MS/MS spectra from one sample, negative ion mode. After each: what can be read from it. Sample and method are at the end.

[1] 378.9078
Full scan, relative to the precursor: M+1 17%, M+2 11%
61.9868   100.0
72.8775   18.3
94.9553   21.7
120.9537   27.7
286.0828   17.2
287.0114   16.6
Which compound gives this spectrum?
Reads as inorganic or metal-containing ion. Retention 64 s. CE 60.

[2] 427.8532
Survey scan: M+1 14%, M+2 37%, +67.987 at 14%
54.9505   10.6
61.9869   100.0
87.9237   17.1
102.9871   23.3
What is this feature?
Reads as inorganic or metal-containing ion. Retention 72 s. CE 60.

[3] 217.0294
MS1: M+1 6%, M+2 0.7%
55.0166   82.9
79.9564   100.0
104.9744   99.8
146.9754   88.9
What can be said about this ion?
Reads as inorganic or metal-containing ion. Retention 77 s. CE 60.

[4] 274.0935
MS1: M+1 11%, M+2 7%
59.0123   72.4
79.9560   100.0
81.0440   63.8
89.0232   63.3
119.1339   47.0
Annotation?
Tentative composition C11H16NO7-. Some main peaks are unassigned, so the spectrum may be mixed. Retention 165 s. CE 60.

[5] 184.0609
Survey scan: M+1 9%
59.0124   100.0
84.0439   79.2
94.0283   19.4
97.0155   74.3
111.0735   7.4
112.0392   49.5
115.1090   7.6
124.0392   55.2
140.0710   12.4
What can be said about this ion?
Neutral losses: CO2 to 140.0710, C2H4O2 to 124.0392. Retention 175 s. CE 60.

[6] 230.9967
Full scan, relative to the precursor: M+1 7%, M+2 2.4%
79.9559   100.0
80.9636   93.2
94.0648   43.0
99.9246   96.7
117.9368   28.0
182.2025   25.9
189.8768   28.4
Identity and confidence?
Reads as inorganic or metal-containing ion. Retention 180 s. CE 60.

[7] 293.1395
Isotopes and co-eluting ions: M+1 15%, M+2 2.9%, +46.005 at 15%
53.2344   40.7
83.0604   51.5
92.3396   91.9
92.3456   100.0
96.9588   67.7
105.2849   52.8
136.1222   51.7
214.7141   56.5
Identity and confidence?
Tentative composition C16H21O5-. Some main peaks are unassigned, so the spectrum may be mixed. Retention 248 s. CE 60.

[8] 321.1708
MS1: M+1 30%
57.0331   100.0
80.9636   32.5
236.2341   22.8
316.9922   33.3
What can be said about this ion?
Tentative composition C18H25O5-. Some main peaks are unassigned, so the spectrum may be mixed. Retention 270 s. CE 60.

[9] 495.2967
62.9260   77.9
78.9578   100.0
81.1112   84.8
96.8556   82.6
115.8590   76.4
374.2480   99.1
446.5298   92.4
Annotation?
Tentative composition C27H43O8-. Some main peaks are unassigned, so the spectrum may be mixed. The spectrum may be mixed. Retention 313 s. CE 60.

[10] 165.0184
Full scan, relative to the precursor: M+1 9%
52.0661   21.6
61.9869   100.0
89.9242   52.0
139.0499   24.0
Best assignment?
Reads as inorganic or metal-containing ion. Retention 447 s. CE 60.

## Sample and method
Organism: Rattus norvegicus
Mass spectrometer: Thermo Q Exactive Orbitrap
This injection: material: feces; treatment: normal saline (control); health: healthy control; chromatography: Reversed phase; ACQUITY UPLC HSS T3 (100 x 2.1mm, 1.8um); concentration: 0.90%; duration: 2 weeks
Study: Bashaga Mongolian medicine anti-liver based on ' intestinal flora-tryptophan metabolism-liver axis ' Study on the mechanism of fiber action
